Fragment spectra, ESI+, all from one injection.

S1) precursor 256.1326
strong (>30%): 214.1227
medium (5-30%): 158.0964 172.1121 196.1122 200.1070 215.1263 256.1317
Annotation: Likely formula C14H19NO2 ([M+Na]+, ion C14H19NNaO2+). Another ion of the same compound would help confirm this. (p = 0.80). RT 178 s.
Annotated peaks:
  158.0964 = C11H12N+ (loss of C3H7NaO2)
  172.1121 = C12H14N+ (loss of C2H5NaO2)
  196.1122 = C14H14N+ (loss of H5NaO2)
  200.1070 = C13H14NO+ (loss of CH5NaO)
  214.1227 = C14H16NO+ (loss of H3NaO)
  256.1317 = precursor

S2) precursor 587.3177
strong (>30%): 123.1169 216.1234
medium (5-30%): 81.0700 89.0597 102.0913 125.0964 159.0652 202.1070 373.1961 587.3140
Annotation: Ion formula probably C29H43N6O7+. This spectrum alone may not be enough to confirm it. (p = 0.54). RT 174 s.
Annotated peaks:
  81.0700 = C6H9+
  102.0913 = C5H12NO+
  123.1169 = C9H15+
  125.0964 = C8H13O+
  159.0652 = C7H11O4+
  202.1070 = C9H16NO4+
  373.1961 = C17H29N2O7+
  587.3140 = precursor

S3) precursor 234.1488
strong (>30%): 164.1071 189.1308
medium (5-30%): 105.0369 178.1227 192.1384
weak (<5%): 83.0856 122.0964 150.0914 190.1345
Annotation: Composition C14H20NO2+; not identified further. Some main peaks are unassigned, so the spectrum may be mixed. RT 178 s.

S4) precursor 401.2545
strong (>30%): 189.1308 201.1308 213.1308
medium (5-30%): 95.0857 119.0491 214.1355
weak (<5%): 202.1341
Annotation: The ion at 201.1308 would be the monomer if this is a proton-bound dimer. Small ions: 95.0857 C7H11+. Ranked ion formulas (unconfirmed): C22H41O2S2+ 0.26. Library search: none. RT 179 s.

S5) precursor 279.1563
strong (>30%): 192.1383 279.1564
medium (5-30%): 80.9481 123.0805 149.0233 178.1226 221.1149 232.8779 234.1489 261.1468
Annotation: Ion formula probably C14H24NaO4+. Another ion of the same compound would help confirm this. RT 175 s.

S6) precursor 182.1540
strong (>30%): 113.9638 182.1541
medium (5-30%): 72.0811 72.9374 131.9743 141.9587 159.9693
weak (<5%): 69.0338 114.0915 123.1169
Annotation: Composition C11H20NO+; not identified further. Another ion of the same compound would help confirm this. RT 179 s.

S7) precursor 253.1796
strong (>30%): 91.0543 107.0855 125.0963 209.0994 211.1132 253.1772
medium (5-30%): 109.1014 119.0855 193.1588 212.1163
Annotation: Likely formula C15H24O3 ([M+H]+, ion C15H25O3+). (p = 0.92). RT 173 s.
Annotated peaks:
  91.0543 = C7H7+
  107.0855 = C8H11+
  109.1014 = C8H13+
  119.0855 = C9H11+
  125.0963 = C8H13O+
  193.1588 = C13H21O+ (loss of C2H4O2)
  253.1772 = precursor

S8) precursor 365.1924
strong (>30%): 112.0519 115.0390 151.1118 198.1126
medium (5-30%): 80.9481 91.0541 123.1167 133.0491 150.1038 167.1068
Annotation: Small ions: 123.1167 C9H15+, 115.0390 C5H7O3+, 91.0541 C7H7+. Ranked ion formulas (unconfirmed): C15H29N2O8+ 0.20. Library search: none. RT 180 s.

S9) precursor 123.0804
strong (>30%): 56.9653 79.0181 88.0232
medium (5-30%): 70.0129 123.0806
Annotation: Likely formula C8H10O ([M+H]+, ion C8H11O+). A better scan would help confirm this. (p = 0.90). RT 174 s.
Annotated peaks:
  79.0181 = C5H3O+ (loss of C3H8)
  123.0806 = precursor

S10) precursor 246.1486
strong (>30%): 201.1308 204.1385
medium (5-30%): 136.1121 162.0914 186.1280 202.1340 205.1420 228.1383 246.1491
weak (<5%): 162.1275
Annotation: Likely formula C15H19NO2 ([M+H]+, ion C15H20NO2+). (p = 0.80). RT 173 s.
Annotated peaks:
  136.1121 = C9H14N+
  162.0914 = C10H12NO+ (loss of C5H8O)
  162.1275 = C11H16N+ (loss of C4H4O2)
  186.1280 = C13H16N+ (loss of C2H4O2)
  204.1385 = C13H18NO+ (loss of C2H2O)
  228.1383 = C15H18NO+ (loss of H2O)
  246.1491 = precursor

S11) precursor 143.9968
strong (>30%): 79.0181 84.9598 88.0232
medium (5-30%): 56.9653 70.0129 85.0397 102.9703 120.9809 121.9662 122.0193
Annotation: Small ions: 79.0181 C5H3O+. No formula scored well. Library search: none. RT 180 s.

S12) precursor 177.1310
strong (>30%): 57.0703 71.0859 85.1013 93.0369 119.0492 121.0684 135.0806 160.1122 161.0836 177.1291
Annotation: Likely formula C9H20OS ([M+H]+, ion C9H21OS+). RT 178 s.

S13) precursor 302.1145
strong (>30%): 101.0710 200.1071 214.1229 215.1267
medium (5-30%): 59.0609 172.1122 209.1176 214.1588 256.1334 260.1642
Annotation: Small ions: 172.1122 C12H14N+, 101.0710 C4H9N2O+, 59.0609 C2H7N2+. No formula scored well. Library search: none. RT 176 s.

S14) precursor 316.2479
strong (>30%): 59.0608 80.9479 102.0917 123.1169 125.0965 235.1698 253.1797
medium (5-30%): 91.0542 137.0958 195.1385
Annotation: Composition C17H34NO4+; not identified further. (p = 0.94). RT 172 s.
Annotated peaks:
  91.0542 = C7H7+
  123.1169 = C9H15+
  125.0965 = C8H13O+
  137.0958 = C9H13O+
  235.1698 = C15H23O2+ (loss of C2H11NO2)
  253.1797 = C15H25O3+ (loss of C2H9NO)

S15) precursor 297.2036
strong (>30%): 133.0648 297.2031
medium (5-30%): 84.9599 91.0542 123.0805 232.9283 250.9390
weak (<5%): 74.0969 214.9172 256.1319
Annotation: Small ions: 91.0542 C7H7+. Commonly read as 91.0542 (benzyl or tropylium), though other structures fit. No formula scored well. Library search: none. RT 173 s.

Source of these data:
Source given for the study: environmental samples
Mass spectrometer: Q Exactive
Preparation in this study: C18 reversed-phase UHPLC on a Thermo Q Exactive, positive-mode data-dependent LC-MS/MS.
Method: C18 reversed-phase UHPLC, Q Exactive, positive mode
Study: EMP 500 Metabolomics
MassIVE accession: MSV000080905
